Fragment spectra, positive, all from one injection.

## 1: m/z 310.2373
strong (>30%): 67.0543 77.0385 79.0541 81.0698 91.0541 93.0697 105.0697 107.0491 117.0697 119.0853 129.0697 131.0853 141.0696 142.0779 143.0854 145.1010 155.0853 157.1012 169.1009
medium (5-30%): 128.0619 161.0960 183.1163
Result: Best ion formula, uncertain: C18H32NO3+. The call may need more than this one scan. Confidence 0.68. Eluted at 606 s.
Fragment ions: 169.1009 C13H13+; 161.0960 C11H13O+; 157.1012 C12H13+; 155.0853 C12H11+; 145.1010 C11H13+; 143.0854 C11H11+; 142.0779 C11H10+•; 141.0696 C11H9+; 131.0853 C10H11+; 129.0697 C10H9+; 128.0619 C10H8+•; 119.0853 C9H11+; 117.0697 C9H9+; 107.0491 C7H7O+; 105.0697 C8H9+; 93.0697 C7H9+; 91.0541 C7H7+; 81.0698 C6H9+; 79.0541 C6H7+; 77.0385 C6H5+; 67.0543 C5H7+

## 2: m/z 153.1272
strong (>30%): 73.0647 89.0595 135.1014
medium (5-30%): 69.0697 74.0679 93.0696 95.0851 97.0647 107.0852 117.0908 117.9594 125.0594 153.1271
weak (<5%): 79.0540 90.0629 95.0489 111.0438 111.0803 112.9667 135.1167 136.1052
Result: C10H17O+; most likely C10H16O as [M+H]+. No structure assigned. Confidence 0.72. Eluted at 606 s.
Fragment ions: 153.1271 C10H17O+ (precursor); 135.1167 C10H15+ loss of H2O; 111.0803 C7H11O+ loss of C3H6; 107.0852 C8H11+ loss of C2H6O; 97.0647 C6H9O+ loss of C4H8; 95.0851 C7H11+ loss of C3H6O; 95.0489 C6H7O+ loss of C4H10; 93.0696 C7H9+ loss of C3H8O; 79.0540 C6H7+ loss of C4H10O; 73.0647 C4H9O+ loss of C6H8; 69.0697 C5H9+ loss of C5H8O
Chance of each structure for C10H16O [M+H]+: 11% 1(7),8-p-Menthadien-2-ol, C=C1CCC(C(=C)C)CC1O; 11% Myrtenol, CC1(C)C2CC=C(CO)C1C2; 9% Verbenol, CC1=CC(O)C2CC1C2(C)C; 6% Pinocarveol, C=C1C(O)CC2CC1C2(C)C; 63% something else

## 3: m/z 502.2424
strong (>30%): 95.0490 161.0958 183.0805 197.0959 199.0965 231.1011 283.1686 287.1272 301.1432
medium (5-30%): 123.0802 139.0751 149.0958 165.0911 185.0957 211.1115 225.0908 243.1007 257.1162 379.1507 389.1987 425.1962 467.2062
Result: Best ion formula, uncertain: C27H36NO8+. Confidence 0.66. Eluted at 606 s.
Fragment ions: 467.2062 C27H31O7+ loss of H2O + NH3; 425.1962 C25H29O6+ loss of C2H7NO2; 389.1987 C25H27NO3+•; 301.1432 C18H21O4+; 287.1272 C17H19O4+; 283.1686 C19H23O2+; 257.1162 C16H17O3+; 243.1007 C15H15O3+; 231.1011 C14H15O3+; 225.0908 C15H13O2+; 211.1115 C15H15O+; 199.0965 C10H15O4+; 197.0959 C14H13O+; 185.0957 C13H13O+; 183.0805 C13H11O+; 165.0911 C10H13O2+; 161.0958 C11H13O+; 149.0958 C10H13O+; 139.0751 C8H11O2+; 123.0802 C8H11O+; 95.0490 C6H7O+

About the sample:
Listed for the study as a whole: Aspergillaceae sp., Meruliaceae sp.
Instrument: Q Exactive Plus
Material: unwetted wood shavings
Extract: 50/50 methanol/water
Data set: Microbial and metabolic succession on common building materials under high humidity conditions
